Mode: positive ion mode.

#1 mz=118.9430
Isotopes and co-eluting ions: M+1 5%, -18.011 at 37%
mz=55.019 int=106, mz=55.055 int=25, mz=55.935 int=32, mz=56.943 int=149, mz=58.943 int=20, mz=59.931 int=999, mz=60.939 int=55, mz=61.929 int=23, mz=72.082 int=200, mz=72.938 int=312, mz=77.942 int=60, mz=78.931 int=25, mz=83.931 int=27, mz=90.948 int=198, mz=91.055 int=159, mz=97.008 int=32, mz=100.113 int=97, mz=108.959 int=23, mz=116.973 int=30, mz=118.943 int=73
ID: Reads as inorganic or metal-containing ion. Estimated probability 0.80. Elutes at 2.3 min. Collision energy 60.

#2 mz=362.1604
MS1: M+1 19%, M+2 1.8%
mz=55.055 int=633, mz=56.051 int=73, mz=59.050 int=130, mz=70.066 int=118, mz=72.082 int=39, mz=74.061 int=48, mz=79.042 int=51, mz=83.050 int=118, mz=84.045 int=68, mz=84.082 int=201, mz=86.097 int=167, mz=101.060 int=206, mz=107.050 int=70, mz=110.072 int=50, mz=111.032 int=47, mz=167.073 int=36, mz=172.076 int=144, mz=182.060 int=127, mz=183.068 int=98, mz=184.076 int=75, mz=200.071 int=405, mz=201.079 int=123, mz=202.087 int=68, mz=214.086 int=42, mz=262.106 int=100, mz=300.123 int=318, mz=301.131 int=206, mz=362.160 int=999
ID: Low-mass fragments fit 110.072 C5H8N3+, 107.050 C7H7O+, 101.060 C5H9O2+, 86.097 C5H12N+, 84.082 C5H10N+, 84.045 C4H6NO+, 83.050 C5H7O+, 74.061 C3H8NO+, 72.082 C4H10N+, 70.066 C4H8N+. Elutes at 2.6 min. Collision energy 60.

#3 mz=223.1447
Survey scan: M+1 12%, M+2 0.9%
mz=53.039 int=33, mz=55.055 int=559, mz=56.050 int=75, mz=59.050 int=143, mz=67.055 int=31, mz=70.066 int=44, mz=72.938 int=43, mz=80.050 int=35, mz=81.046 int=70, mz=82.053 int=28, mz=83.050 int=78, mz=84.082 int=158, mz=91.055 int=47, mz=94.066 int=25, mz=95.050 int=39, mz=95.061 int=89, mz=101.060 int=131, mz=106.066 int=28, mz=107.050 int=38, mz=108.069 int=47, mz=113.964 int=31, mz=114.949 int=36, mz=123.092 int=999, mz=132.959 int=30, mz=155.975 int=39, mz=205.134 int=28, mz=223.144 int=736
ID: Best ion formula, uncertain: C12H19N2O2+. Estimated probability 0.75. Elutes at 2.7 min. Collision energy 60.
Fragment ions: 55.055 C4H7+; 56.050 C3H6N+; 59.050 C3H7O+; 70.066 C4H8N+; 81.046 C4H5N2+; 83.050 C5H7O+; 84.082 C5H10N+; 91.055 C7H7+; 95.061 C5H7N2+; 101.060 C5H9O2+; 123.092 C7H11N2+; 223.144 precursor

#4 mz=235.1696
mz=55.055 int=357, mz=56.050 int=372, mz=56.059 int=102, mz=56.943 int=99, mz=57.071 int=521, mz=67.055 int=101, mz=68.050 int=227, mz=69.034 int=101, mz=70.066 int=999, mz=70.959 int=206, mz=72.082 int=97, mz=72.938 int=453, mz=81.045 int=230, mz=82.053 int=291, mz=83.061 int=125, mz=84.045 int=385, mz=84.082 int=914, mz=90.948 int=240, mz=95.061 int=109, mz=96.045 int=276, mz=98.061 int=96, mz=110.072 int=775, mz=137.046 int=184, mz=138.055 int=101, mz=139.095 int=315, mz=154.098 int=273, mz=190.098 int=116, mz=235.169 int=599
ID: Low-mass fragments fit 84.082 C5H10N+, 70.066 C4H8N+, 69.034 C4H5O+. The spectrum may be mixed. Elutes at 2.4 min. Collision energy 60.

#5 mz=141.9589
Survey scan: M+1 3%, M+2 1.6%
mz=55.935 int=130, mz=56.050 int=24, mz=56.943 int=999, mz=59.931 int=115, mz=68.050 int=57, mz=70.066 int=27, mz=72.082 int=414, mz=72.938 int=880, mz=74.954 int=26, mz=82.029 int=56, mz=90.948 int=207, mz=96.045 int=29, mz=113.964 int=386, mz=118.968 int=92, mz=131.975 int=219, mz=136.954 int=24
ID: Reads as inorganic or metal-containing ion. Estimated probability 0.80. Elutes at 2.5 min. Collision energy 60.

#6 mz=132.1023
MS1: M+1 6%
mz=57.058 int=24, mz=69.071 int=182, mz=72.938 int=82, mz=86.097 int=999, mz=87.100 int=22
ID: [M+H]+ of C6H13NO2; a weak lead is Isoleucine, CCC(C)C(N)C(=O)O or something close to it. Class: Carboxylic acids and derivatives. Estimated probability 0.61. Elutes at 2.5 min. Collision energy 60.
Fragment ions: 69.071 C5H9+ (CH5NO2 lost); 86.097 C5H12N+ (CH2O2 lost)
Candidates for C6H13NO2 [M+H]+, with the chance of each: Isoleucine, CCC(C)C(N)C(=O)O 0.61; Leucine, CC(C)CC(N)C(=O)O 0.06; none of these 0.33

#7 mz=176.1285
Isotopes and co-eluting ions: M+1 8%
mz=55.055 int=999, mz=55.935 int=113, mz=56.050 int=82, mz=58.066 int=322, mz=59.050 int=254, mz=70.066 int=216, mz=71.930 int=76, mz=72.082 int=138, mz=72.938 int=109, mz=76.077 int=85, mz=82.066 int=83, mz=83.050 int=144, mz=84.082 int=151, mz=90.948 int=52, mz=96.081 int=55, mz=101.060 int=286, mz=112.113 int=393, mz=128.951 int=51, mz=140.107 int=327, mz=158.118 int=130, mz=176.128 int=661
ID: Likely 5-(2-hydroxypropylamino)pentanoic acid, CC(O)CNCCCCC(=O)O (C8H17NO3, [M+H]+). Estimated probability 0.77. Elutes at 2.4 min. Collision energy 60.
Fragment ions: 55.055 C4H7+; 56.050 C3H6N+; 58.066 C3H8N+; 59.050 C3H7O+; 70.066 C4H8N+; 72.082 C4H10N+; 76.077 C3H10NO+; 82.066 C5H8N+ (C3H10O3 lost); 83.050 C5H7O+ (C3H11NO2 lost); 84.082 C5H10N+ (C3H8O3 lost); 96.081 C6H10N+ (C2H8O3 lost); 101.060 C5H9O2+ (C3H9NO lost); 112.113 C7H14N+ (CH2O2 + H2O lost); 140.107 C8H14NO+ (2 H2O lost); 158.118 C8H16NO2+ (H2O lost); 176.128 precursor
Candidates for C8H17NO3 [M+H]+, with the chance of each: 5-(2-hydroxypropylamino)pentanoic acid, CC(O)CNCCCCC(=O)O 0.77; none of these 0.23

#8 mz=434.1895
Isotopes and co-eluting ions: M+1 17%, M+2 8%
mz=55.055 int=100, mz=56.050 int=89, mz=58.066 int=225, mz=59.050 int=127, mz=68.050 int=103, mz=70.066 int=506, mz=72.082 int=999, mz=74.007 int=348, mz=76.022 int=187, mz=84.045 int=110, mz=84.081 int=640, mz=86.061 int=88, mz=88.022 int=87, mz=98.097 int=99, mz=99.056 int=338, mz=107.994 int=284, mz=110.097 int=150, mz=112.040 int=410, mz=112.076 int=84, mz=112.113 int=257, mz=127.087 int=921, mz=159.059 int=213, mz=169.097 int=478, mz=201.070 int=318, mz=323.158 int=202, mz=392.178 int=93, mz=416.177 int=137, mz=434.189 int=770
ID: Best ion formula, uncertain: C17H32N5O4S2+. Estimated probability 0.64. Elutes at 2.5 min. Collision energy 60.
Fragment ions: 55.055 C4H7+; 56.050 C3H6N+; 58.066 C3H8N+; 59.050 C3H7O+; 68.050 C4H6N+; 70.066 C4H8N+; 72.082 C4H10N+; 74.007 C2H4NS+; 76.022 C2H6NS+; 84.045 C4H6NO+; 84.081 C5H10N+; 86.061 C4H8NO+; 88.022 C3H6NS+; 98.097 C6H12N+; 99.056 C4H7N2O+; 107.994 C2H6NS2+; 110.097 C7H12N+; 112.040 C5H6NO2+; 112.076 C6H10NO+; 112.113 C7H14N+; 127.087 C6H11N2O+; 159.059 C6H11N2OS+; 169.097 C8H13N2O2+; 201.070 C8H13N2O2S+; 434.189 precursor

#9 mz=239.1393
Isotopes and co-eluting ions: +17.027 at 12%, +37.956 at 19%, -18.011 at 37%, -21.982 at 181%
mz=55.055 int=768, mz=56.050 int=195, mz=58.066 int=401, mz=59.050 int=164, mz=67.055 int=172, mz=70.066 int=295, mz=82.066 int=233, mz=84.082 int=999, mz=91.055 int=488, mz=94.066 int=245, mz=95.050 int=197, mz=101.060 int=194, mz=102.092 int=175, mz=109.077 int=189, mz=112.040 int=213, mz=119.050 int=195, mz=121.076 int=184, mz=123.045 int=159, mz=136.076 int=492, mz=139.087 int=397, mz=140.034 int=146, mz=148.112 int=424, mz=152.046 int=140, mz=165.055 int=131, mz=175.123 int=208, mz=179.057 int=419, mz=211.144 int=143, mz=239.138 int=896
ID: Neutral losses: CH2O2 + H2O to 175.123. Low-mass fragments fit 123.045 C7H7O2+, 112.040 C5H6NO2+, 109.077 C6H9N2+, 102.092 C5H12NO+, 101.060 C5H9O2+, 95.050 C6H7O+, 94.066 C6H8N+, 91.055 C7H7+, 84.082 C5H10N+, 82.066 C5H8N+, 70.066 C4H8N+. Elutes at 2.6 min. Collision energy 60.

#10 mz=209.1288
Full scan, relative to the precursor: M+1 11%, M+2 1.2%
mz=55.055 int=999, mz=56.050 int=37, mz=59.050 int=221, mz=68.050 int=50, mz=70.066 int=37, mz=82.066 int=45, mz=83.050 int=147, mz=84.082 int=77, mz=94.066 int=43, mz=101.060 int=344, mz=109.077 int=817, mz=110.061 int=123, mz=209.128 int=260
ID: Best ion formula, uncertain: C11H17N2O2+. Estimated probability 0.82. Elutes at 2.5 min. Collision energy 60.
Fragment ions: 55.055 C4H7+; 59.050 C3H7O+; 68.050 C4H6N+; 82.066 C5H8N+; 83.050 C5H7O+; 84.082 C5H10N+; 94.066 C6H8N+; 101.060 C5H9O2+; 109.077 C6H9N2+; 110.061 C6H8NO+ (C5H9NO lost); 209.128 precursor

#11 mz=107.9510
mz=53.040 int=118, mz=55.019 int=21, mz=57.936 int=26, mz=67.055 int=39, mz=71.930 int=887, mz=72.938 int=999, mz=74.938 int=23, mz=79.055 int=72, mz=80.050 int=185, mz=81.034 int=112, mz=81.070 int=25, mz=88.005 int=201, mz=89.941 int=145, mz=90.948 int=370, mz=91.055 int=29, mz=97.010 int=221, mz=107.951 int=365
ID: Reads as inorganic or metal-containing ion. Estimated probability 0.80. Elutes at 2.4 min. Collision energy 60.

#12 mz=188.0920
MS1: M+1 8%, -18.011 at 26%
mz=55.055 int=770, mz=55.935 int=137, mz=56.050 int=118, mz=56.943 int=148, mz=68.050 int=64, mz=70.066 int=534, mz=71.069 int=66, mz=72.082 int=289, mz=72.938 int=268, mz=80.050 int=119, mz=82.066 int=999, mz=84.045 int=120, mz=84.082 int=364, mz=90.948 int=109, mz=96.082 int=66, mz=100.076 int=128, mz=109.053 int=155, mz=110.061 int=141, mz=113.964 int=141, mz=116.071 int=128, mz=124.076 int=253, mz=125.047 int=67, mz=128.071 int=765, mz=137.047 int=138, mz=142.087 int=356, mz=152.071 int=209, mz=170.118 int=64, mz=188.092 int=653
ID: Likely formula C8H13NO4 ([M+H]+, ion C8H14NO4+). Class: Carboxylic acids and derivatives. Estimated probability 0.85. Elutes at 2.4 min. Collision energy 60.
Fragment ions: 55.055 C4H7+; 56.050 C3H6N+; 68.050 C4H6N+; 70.066 C4H8N+; 72.082 C4H10N+; 80.050 C5H6N+; 82.066 C5H8N+; 84.045 C4H6NO+; 84.082 C5H10N+; 96.082 C6H10N+ (C2H4O4 lost); 100.076 C5H10NO+ (C3H4O3 lost); 109.053 C6H7NO+•; 110.061 C6H8NO+ (C2H6O3 lost); 116.071 C5H10NO2+ (C3H4O2 lost); 124.076 C7H10NO+ (CH2O2 + H2O lost); 128.071 C6H10NO2+ (C2H4O2 lost); 137.047 C7H7NO2+•; 142.087 C7H12NO2+ (CH2O2 lost); 152.071 C8H10NO2+ (2 H2O lost); 188.092 precursor

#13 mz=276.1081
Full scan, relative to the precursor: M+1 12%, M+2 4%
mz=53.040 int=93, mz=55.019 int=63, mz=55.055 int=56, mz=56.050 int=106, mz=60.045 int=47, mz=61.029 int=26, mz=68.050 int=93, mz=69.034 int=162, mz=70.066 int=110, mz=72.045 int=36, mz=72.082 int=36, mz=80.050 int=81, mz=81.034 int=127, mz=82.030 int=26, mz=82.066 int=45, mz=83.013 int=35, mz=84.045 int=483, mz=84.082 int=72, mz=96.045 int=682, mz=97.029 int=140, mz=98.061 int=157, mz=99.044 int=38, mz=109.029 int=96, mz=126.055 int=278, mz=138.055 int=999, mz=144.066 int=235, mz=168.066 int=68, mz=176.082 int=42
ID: Ion formula C11H18NO7+; adduct and structure open. Class: Organooxygen compounds. Estimated probability 1.00. Elutes at 2.5 min. Collision energy 60.
Fragment ions: 53.040 C4H5+; 55.019 C3H3O+; 55.055 C4H7+; 56.050 C3H6N+; 60.045 C2H6NO+; 68.050 C4H6N+; 69.034 C4H5O+; 70.066 C4H8N+; 80.050 C5H6N+; 81.034 C5H5O+; 82.066 C5H8N+; 84.045 C4H6NO+; 84.082 C5H10N+; 96.045 C5H6NO+; 97.029 C5H5O2+; 98.061 C5H8NO+; 109.029 C6H5O2+; 126.055 C6H8NO2+; 138.055 C7H8NO2+; 144.066 C6H10NO3+; 168.066 C8H10NO3+
Candidates, with the chance of each: N-Acetylmuramic Acid, CC(=O)NC1C(O)OC(CO)C(O)C1OC(C)C(=O)O as [M+H-H2O]+ 0.34; CC(O)=NC1C2OCC(O2)C(O)C1OC(C)C(=O)O as [M+H]+ 0.30; none of these 0.36

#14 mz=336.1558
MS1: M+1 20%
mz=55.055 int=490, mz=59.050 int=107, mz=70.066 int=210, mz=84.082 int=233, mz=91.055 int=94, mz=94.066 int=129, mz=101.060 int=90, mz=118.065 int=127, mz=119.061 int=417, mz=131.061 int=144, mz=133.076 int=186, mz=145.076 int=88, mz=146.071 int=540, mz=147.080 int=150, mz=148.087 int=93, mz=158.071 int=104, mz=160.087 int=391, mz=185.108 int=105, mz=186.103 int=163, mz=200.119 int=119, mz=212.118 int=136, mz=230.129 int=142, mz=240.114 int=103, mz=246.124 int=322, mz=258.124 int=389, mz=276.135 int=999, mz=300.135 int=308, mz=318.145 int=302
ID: Neutral losses: C8H13NO5 to 133.076. Low-mass fragments fit 145.076 C9H9N2+, 133.076 C8H9N2+, 131.061 C8H7N2+, 119.061 C7H7N2+, 118.065 C8H8N+, 101.060 C5H9O2+, 94.066 C6H8N+, 91.055 C7H7+, 84.082 C5H10N+, 70.066 C4H8N+. Elutes at 2.7 min. Collision energy 60.

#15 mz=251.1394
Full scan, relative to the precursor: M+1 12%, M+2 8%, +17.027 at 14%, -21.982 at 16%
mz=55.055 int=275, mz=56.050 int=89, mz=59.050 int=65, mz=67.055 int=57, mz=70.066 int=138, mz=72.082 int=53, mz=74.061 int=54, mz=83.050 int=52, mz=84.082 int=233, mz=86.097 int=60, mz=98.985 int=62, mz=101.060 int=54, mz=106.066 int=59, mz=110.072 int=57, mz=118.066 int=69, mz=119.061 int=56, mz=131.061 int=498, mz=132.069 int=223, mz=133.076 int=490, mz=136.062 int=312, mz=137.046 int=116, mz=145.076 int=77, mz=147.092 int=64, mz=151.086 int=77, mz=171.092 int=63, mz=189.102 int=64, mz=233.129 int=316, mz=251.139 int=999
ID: Best ion formula, uncertain: C13H19N2O3+. This ion alone may not settle the call. Estimated probability 0.89. Elutes at 2.7 min. Collision energy 60.
Fragment ions: 55.055 C4H7+; 56.050 C3H6N+; 59.050 C3H7O+; 67.055 C5H7+; 70.066 C4H8N+; 72.082 C4H10N+; 74.061 C3H8NO+; 83.050 C5H7O+; 84.082 C5H10N+; 86.097 C5H12N+; 101.060 C5H9O2+; 106.066 C7H8N+; 118.066 C8H8N+; 119.061 C7H7N2+; 131.061 C8H7N2+; 132.069 C8H8N2+•; 133.076 C8H9N2+; 145.076 C9H9N2+; 147.092 C9H11N2+; 171.092 C11H11N2+ (C2H8O3 lost); 189.102 C11H13N2O+ (C2H6O2 lost); 233.129 C13H17N2O2+ (H2O lost); 251.139 precursor

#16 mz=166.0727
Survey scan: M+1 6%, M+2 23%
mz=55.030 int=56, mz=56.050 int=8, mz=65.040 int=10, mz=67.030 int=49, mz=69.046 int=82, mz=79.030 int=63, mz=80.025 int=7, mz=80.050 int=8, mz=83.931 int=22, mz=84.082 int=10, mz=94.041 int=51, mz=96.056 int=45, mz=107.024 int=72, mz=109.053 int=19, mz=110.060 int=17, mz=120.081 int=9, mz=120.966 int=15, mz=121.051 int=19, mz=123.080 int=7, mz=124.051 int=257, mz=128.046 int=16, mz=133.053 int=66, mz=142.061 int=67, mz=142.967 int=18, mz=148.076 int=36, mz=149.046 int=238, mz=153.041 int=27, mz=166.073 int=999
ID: [M+H]+ of C6H7N5O; best candidate, uncertain: 7-MeG, Cn1cnc2nc(N)nc(O)c21. Estimated probability 0.66. Elutes at 2.4 min. Collision energy 60.
Fragment ions: 55.030 C2H3N2+; 67.030 C3H3N2+ (C3H5N3O lost); 69.046 C3H5N2+ (C3H3N3O lost); 79.030 C4H3N2+ (C2H5N3O lost); 94.041 C4H4N3+ (C2H4N2O lost); 96.056 C4H6N3+ (C2H2N2O lost); 107.024 C5H3N2O+ (CH5N3 lost); 121.051 C5H5N4+ (CH3NO lost); 124.051 C5H6N3O+ (CH2N2 lost); 149.046 C6H5N4O+ (NH3 lost); 166.073 precursor
Candidates for C6H7N5O [M+H]+, with the chance of each: 7-MeG, Cn1cnc2nc(N)nc(O)c21 0.66; 9-Methylguanine, Cn1cnc2c(O)nc(N)nc21 0.06; none of these 0.28

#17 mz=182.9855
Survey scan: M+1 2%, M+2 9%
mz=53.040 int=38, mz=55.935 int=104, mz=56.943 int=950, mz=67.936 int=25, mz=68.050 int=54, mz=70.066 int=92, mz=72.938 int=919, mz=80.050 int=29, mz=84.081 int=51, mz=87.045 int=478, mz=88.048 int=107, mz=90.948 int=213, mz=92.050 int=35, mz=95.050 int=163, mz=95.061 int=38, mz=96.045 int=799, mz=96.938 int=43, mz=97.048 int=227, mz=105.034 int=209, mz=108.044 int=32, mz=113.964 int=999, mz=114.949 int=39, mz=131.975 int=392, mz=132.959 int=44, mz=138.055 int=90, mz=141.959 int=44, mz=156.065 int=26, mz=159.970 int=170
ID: Probably not a sample metabolite as such: iron adduct ion, FeC5H7N2O2+. Estimated probability 0.87. Elutes at 2.4 min. Collision energy 60.

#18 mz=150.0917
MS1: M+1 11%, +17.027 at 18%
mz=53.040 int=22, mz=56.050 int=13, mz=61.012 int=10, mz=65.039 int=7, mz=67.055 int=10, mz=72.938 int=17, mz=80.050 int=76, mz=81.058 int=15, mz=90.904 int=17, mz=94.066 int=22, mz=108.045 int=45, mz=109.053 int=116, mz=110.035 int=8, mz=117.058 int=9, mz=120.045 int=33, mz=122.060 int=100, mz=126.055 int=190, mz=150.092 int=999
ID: Ion formula C9H12NO+; adduct and structure open. Estimated probability 0.97. Elutes at 2.5 min. Collision energy 60.
Fragment ions: 53.040 C4H5+ (C5H7NO lost); 56.050 C3H6N+ (C6H6O lost); 67.055 C5H7+ (C4H5NO lost); 80.050 C5H6N+ (C4H6O lost); 94.066 C6H8N+ (C3H4O lost); 108.045 C6H6NO+ (C3H6 lost); 109.053 C6H7NO+•; 120.045 C7H6NO+ (C2H6 lost); 122.060 C7H8NO+ (C2H4 lost); 150.092 precursor

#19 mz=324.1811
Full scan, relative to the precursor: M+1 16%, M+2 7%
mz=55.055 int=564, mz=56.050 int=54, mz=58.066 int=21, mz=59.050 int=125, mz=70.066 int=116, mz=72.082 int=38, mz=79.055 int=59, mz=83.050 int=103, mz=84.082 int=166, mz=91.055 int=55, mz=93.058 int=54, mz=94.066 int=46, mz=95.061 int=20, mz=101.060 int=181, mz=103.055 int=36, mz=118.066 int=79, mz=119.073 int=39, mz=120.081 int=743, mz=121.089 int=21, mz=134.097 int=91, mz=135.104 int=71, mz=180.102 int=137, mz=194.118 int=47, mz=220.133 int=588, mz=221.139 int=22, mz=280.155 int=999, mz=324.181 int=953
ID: Ion formula C17H26NO5+; adduct and structure open. Estimated probability 0.90. Elutes at 2.6 min. Collision energy 60.
Fragment ions: 55.055 C4H7+; 56.050 C3H6N+; 59.050 C3H7O+; 70.066 C4H8N+; 79.055 C6H7+; 83.050 C5H7O+; 84.082 C5H10N+; 91.055 C7H7+; 94.066 C6H8N+; 101.060 C5H9O2+; 118.066 C8H8N+; 120.081 C8H10N+; 134.097 C9H12N+; 180.102 C10H14NO2+; 194.118 C11H16NO2+; 220.133 C13H18NO2+; 324.181 precursor

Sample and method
Acquired on: Thermo Q Exactive Orbitrap
Sample: run type: pooled QC; duration: 2 weeks; chromatography: Reversed phase; ACQUITY UPLC HSS T3 (100 x 2.1mm, 1.8um); material: Feces
Study: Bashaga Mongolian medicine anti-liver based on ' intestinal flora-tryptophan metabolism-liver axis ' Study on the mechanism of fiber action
